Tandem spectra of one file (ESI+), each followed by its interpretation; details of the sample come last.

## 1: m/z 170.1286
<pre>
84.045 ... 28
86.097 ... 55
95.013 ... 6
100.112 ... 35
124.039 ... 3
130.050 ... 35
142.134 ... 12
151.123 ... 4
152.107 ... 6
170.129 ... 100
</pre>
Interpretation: Tentative composition C8H16N3O+. tR 1.6 min.
Peaks:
84.045 = C4H6NO+
86.097 = C5H12N+
100.112 = C6H14N+
142.134 = C7H16N3+
170.129 = precursor

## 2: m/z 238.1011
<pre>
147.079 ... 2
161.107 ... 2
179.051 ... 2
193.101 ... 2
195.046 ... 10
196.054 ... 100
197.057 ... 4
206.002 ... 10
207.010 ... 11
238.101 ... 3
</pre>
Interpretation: Formula candidates: C11H16N3OS+ (60% of fragment height). Top candidate: [M+H]+ of C11H15N3OS. Precursor loses C3H6 to 196.054. tR 1.6 min.

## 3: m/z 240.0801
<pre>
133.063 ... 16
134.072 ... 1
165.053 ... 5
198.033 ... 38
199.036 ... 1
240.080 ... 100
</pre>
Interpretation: [M+H]+ of C10H13N3O2S; best candidate, uncertain: 6-propylsulfonyl-1H-benzimidazol-2-amine, CCCS(=O)(=O)c1ccc2nc(N)[nH]c2c1. tR 1.8 min.
Peaks:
133.063 = C7H7N3+•
165.053 = C7H7N3O2+•
198.033 = C7H8N3O2S+
240.080 = precursor
Chance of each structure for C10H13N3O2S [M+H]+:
6-propylsulfonyl-1H-benzimidazol-2-amine, CCCS(=O)(=O)c1ccc2nc(N)[nH]c2c1, p=68%
6-propan-2-ylsulfonyl-1H-benzimidazol-2-amine, CC(C)S(=O)(=O)c1ccc2nc(N)[nH]c2c1, p=13%
other, p=19%

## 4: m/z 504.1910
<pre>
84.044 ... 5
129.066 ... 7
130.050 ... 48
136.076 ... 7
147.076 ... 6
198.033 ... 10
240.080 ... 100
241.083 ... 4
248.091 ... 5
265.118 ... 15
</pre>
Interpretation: Formula candidates: C23H30N5O6S+ (100% of fragment height). Fragments with one fitting formula: 147.076 C5H11N2O3+, 130.050 C5H8NO3+, 129.066 C5H9N2O2+. tR 1.8 min.

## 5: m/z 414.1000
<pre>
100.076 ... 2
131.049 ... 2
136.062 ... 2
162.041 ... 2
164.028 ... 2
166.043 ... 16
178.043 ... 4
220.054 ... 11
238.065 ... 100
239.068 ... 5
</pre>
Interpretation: Formula candidates: C13H24N3O8S2+ (96% of fragment height). tR 1.8 min.

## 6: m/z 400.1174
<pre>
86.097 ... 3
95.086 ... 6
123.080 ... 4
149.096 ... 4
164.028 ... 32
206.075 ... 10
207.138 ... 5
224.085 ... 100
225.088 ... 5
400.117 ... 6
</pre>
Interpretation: Formula candidates: C16H22N3O7S+ (97% of fragment height). Top candidate: [M+H]+ of C16H21N3O7S. If C16H22N3O7S+: main product ions: 224.085 C10H14N3OS+, 207.138 C13H19O2+, 206.075 C10H12N3S+, 164.028 C7H6N3S+, 95.086 C7H11+. Precursor loses C6H8O6 to 224.085. tR 1.9 min.

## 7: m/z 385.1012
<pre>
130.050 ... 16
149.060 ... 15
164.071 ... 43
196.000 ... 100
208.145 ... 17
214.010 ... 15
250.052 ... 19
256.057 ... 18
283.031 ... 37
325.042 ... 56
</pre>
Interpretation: Fragments with one fitting formula: 130.050 C5H8NO3+. tR 1.9 min.

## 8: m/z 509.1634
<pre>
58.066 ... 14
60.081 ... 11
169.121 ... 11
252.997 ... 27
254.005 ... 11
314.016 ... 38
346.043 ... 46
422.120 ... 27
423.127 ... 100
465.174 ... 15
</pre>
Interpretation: Precursor loses CO2 to 465.174. Fragments with one fitting formula: 60.081 C3H10N+, 58.066 C3H8N+. tR 1.9 min.

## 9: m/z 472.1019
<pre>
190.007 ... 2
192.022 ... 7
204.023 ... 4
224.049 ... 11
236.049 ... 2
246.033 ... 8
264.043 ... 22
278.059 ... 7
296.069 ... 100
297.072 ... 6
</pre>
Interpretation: Formula candidates: C18H22N3O10S+ (100% of fragment height). Top candidate: [M+H]+ of C18H21N3O10S. If C18H22N3O10S+: assigned ions: 296.069 C12H14N3O4S+, 278.059 C12H12N3O3S+, 264.043 C11H10N3O3S+, 246.033 C11H8N3O2S+, 192.022 C8H6N3OS+. Precursor loses C6H8O6 to 296.069. tR 2.0 min.

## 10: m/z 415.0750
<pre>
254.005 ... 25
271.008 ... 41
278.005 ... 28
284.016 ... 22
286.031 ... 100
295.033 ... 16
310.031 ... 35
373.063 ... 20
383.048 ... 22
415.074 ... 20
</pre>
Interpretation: Precursor loses CH4O to 383.048, C2H2O to 373.063. tR 2.1 min.

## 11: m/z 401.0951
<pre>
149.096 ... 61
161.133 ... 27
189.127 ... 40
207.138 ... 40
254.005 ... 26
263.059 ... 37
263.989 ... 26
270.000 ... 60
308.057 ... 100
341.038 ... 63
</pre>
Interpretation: Formula candidates: C15H21N4O5S2+ (88% of fragment height). Fragments with one fitting formula: 161.133 C12H17+, 149.096 C10H13O+. tR 2.2 min.

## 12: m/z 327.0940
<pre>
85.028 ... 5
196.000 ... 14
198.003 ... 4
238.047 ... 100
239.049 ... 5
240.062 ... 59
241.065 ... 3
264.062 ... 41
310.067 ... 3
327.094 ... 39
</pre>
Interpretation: Formula candidates: C12H15N4O7+ (87% of fragment height); C18H13F2N2O2+ (95% of fragment height). Top candidate: [M+H]+ of C12H14N4O7. If C12H15N4O7+: fragments: 264.062 C11H10N3O5+, 240.062 C9H10N3O5+, 238.047 C9H8N3O5+, 85.028 C4H5O2+. tR 2.2 min.

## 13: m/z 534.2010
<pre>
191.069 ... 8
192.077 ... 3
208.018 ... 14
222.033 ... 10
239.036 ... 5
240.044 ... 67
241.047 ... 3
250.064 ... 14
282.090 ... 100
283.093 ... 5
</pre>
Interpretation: Unassigned. tR 2.2 min.

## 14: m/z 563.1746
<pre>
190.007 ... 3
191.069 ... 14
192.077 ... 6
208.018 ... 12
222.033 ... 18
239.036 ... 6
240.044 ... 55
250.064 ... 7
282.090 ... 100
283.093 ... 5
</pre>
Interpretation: Tentative composition C25H32NaO13+. This scan alone may not settle the call. tR 2.3 min.
Peaks:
191.069 = C9H12NaO3+
282.090 = C17H14O4+•

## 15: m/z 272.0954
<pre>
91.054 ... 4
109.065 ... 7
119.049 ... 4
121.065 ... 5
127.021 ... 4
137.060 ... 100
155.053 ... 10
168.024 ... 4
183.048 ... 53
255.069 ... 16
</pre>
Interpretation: Tentative composition C12H18NO4S+. tR 2.3 min.
Peaks:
109.065 = C7H9O+
121.065 = C8H9O+
137.060 = C8H9O2+
155.053 = C8H11OS+
183.048 = C9H11O2S+
255.069 = C12H15O4S+

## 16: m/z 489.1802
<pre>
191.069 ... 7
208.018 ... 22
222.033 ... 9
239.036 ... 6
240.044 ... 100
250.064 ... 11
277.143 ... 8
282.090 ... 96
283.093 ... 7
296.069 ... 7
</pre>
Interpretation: Tentative composition C23H29N4O6S+. tR 2.3 min.
Peaks:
208.018 = C8H6N3O2S+
277.143 = C16H21O4+

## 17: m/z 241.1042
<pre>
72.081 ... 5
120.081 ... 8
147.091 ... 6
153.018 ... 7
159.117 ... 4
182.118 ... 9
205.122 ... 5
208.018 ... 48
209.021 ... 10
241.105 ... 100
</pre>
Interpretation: Fragments with one fitting formula: 147.091 C9H11N2+, 120.081 C8H10N+, 72.081 C4H10N+. tR 2.3 min.

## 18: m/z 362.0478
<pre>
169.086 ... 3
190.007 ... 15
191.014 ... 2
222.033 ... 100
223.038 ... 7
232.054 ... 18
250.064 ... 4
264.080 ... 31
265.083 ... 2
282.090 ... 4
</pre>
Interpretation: Formula candidates: C12H16N3O6S2+ (100% of fragment height). Top candidate: [M+H]+ of C12H15N3O6S2. If C12H16N3O6S2+: fragments: 282.090 C12H16N3O3S+, 264.080 C12H14N3O2S+, 250.064 C11H12N3O2S+, 232.054 C11H10N3OS+, 222.033 C9H8N3O2S+. tR 2.3 min.

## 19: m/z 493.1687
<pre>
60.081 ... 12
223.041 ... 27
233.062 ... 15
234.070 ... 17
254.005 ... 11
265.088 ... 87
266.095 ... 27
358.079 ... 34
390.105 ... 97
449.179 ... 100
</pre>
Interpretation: Precursor loses CO2 to 449.179. Fragments with one fitting formula: 60.081 C3H10N+. tR 2.4 min.

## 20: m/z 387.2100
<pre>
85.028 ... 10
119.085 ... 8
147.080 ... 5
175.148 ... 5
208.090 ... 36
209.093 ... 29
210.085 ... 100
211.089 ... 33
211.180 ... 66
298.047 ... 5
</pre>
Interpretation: Fragments with one fitting formula: 119.085 C9H11+, 85.028 C4H5O2+. tR 2.4 min.

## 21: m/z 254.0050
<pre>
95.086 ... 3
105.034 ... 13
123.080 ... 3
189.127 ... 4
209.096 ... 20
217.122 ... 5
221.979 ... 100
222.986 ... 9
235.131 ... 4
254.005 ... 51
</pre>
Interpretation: Formula candidates: C9H8N3O2S2+ (38% of fragment height); C6H9NO8P+ (32% of fragment height). Precursor loses CH4O to 221.979. tR 2.4 min.

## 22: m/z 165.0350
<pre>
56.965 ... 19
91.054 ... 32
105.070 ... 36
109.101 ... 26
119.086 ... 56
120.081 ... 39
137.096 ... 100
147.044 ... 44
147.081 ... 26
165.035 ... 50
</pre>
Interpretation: Fragments with one fitting formula: 105.070 C8H9+, 91.054 C7H7+. tR 2.4 min.

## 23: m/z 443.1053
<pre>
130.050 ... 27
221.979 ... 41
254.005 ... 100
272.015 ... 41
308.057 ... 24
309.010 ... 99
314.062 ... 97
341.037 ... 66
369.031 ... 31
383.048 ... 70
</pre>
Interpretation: Formula candidates: C17H23N4O6S2+ (100% of fragment height). Precursor loses C5H7NO3 to 314.062. Fragments with one fitting formula: 130.050 C5H8NO3+. tR 2.5 min.

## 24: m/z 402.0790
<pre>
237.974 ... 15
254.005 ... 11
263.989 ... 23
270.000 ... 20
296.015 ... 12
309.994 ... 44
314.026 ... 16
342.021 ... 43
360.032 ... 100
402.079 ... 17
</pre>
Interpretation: Formula candidates: C14H16N3O11+ (91% of fragment height). Precursor loses C3H6 to 360.032. tR 2.5 min.

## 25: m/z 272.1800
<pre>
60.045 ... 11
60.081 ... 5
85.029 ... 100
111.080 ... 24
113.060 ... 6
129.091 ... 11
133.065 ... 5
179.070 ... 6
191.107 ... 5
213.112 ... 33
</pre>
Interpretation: Fragments with one fitting formula: 60.045 C2H6NO+. tR 2.6 min.

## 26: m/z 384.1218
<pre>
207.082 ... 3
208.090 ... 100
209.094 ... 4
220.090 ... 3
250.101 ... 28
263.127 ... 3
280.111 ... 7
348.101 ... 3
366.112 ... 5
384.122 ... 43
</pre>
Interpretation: Tentative composition C16H22N3O6S+. tR 2.6 min.
Peaks:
208.090 = C10H14N3S+
250.101 = C12H16N3OS+
280.111 = C13H18N3O2S+
366.112 = C16H20N3O5S+
384.122 = precursor
Chance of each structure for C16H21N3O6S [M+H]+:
CCCSc1ccc2nc(N)n(C3OC(C(=O)O)C(O)C(O)C3O)c2c1 (in silico), p=11%
other, p=89%

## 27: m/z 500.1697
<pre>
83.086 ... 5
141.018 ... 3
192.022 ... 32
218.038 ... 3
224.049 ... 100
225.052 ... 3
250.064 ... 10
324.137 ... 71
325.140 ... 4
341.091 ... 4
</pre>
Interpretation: Formula candidates: C21H30N3O9S+ (97% of fragment height). Precursor loses C6H8O6 to 324.137. tR 2.7 min.

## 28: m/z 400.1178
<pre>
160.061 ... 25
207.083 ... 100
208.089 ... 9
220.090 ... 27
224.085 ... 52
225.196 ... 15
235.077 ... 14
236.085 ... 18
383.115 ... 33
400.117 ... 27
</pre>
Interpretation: Formula candidates: C16H22N3O7S+ (92% of fragment height). Top candidate: [M+H]+ of C16H21N3O7S. If C16H22N3O7S+: fragment formulas: 236.085 C11H14N3OS+, 224.085 C10H14N3OS+, 220.090 C11H14N3S+, 160.061 C6H10NO4+. Precursor loses C6H8O6 to 224.085. tR 2.7 min.

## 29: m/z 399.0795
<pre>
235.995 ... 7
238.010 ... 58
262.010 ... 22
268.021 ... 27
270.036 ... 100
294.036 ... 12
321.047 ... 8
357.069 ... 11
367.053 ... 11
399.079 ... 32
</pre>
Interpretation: Formula candidates: C15H19N4O5S2+ (98% of fragment height). Precursor loses CH4O to 367.053, C2H2O to 357.069, C5H7NO3 to 270.036. tR 2.8 min.

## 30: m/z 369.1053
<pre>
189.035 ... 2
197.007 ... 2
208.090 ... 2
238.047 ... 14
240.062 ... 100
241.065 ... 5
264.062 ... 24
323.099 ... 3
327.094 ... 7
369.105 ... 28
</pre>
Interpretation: Tentative composition C17H18N2NaO6+. This ion alone may not settle the call. tR 2.8 min.
Peaks:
238.047 = C12H9NNaO3+
240.062 = C12H11NNaO3+
264.062 = C14H11NNaO3+
327.094 = C15H16N2NaO5+
369.105 = precursor

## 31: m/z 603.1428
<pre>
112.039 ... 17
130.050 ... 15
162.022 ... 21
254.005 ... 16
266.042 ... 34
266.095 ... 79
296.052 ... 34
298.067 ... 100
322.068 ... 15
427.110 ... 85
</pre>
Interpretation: Precursor loses C6H8O6 to 427.110. Fragments with one fitting formula: 130.050 C5H8NO3+, 112.039 C5H6NO2+. tR 2.8 min.

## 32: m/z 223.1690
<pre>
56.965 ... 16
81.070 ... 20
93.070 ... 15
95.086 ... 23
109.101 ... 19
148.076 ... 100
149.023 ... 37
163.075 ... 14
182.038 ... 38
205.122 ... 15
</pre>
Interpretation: The ion is C14H23O2+. May be an in-source fragment. Much of the strong signal is not assigned to this ion. tR 2.9 min.

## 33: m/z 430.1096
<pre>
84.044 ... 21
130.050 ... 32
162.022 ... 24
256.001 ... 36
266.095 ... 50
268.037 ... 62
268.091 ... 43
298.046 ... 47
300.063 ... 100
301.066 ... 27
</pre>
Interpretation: Formula candidates: C17H24N3O6S2+ (93% of fragment height). Fragments with one fitting formula: 130.050 C5H8NO3+, 84.044 C4H6NO+. tR 3.0 min.

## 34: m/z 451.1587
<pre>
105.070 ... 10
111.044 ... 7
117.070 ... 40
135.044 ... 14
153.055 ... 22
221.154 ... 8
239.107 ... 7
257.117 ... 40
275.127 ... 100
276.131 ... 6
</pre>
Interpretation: Likely formula C20H28O10 ([M+Na]+, ion C20H28NaO10+). This ion alone may not settle the call. tR 3.0 min.
Peaks:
105.070 = C8H9+
111.044 = C6H7O2+
117.070 = C9H9+
135.044 = C8H7O2+
153.055 = C8H9O3+
221.154 = C14H21O2+
239.107 = C16H15O2+
257.117 = C16H17O3+
275.127 = C16H19O4+

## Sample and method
Organism or sample type: Homo sapiens
Mass spectrometer: Q Exactive
Study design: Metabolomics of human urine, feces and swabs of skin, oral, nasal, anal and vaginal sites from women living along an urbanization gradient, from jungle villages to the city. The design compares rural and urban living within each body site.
Material: urine
Clinical group: healthy
Extract: methanol
Method: C18 positive ESI, Q Exactive
Study: Amerindians UrbanizationGradient
